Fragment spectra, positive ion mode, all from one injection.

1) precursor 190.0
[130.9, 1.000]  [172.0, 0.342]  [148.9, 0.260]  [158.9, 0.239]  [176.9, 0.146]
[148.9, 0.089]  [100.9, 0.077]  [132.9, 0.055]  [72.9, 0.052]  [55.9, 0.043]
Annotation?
Likely inorganic or metal-containing ion. A better scan would help confirm this. Retention 2.4 min.

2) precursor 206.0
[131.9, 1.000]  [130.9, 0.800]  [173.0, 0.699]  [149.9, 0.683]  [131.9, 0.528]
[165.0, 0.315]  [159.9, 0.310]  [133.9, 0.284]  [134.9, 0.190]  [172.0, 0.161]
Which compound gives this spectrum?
Likely inorganic or metal-containing ion. A better scan would help confirm this. Retention 2.4 min.

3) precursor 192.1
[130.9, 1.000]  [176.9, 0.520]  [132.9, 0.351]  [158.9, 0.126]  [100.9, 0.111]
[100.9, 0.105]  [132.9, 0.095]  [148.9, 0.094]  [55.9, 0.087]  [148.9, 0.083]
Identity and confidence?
Likely inorganic or metal-containing ion. A better scan would help confirm this. The spectrum may be mixed. Retention 2.4 min.

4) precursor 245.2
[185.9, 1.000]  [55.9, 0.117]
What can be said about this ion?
Likely inorganic or metal-containing ion. A better scan would help confirm this. Retention 2.5 min.

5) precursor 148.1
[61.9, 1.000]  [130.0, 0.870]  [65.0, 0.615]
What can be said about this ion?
Likely inorganic or metal-containing ion. A better scan would help confirm this. Retention 2.5 min.

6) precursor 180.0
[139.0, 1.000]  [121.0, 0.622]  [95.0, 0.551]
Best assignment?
Likely inorganic or metal-containing ion. A better scan would help confirm this. Retention 2.5 min.

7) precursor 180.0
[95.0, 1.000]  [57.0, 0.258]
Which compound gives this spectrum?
Likely inorganic or metal-containing ion. A better scan would help confirm this. Retention 2.5 min.

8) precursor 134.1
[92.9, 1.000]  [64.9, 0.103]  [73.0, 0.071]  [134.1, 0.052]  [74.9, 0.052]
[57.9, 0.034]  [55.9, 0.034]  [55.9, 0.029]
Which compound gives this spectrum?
Likely inorganic or metal-containing ion. A better scan would help confirm this. Retention 2.5 min.

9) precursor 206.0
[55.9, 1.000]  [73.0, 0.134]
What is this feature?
Likely inorganic or metal-containing ion. A better scan would help confirm this. Retention 2.6 min.

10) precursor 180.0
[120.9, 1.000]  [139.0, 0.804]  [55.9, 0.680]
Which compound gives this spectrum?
Likely inorganic or metal-containing ion. A better scan would help confirm this. Retention 2.6 min.

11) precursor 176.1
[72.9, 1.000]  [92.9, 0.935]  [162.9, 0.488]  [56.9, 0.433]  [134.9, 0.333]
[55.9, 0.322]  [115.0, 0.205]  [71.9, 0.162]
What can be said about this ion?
Likely inorganic or metal-containing ion. A better scan would help confirm this. Retention 2.6 min.

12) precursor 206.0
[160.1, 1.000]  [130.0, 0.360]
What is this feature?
Likely inorganic or metal-containing ion. A better scan would help confirm this. Retention 2.6 min.

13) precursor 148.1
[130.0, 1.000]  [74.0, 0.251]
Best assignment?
Likely inorganic or metal-containing ion. A better scan would help confirm this. Retention 2.6 min.

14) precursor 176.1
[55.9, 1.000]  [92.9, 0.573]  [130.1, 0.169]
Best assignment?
Likely inorganic or metal-containing ion. A better scan would help confirm this. Retention 2.7 min.

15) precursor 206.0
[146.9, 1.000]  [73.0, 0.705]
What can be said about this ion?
Likely inorganic or metal-containing ion. A better scan would help confirm this. Retention 2.7 min.

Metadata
Acquired on: ABI Sciex 5600 TripleTOF
Sample: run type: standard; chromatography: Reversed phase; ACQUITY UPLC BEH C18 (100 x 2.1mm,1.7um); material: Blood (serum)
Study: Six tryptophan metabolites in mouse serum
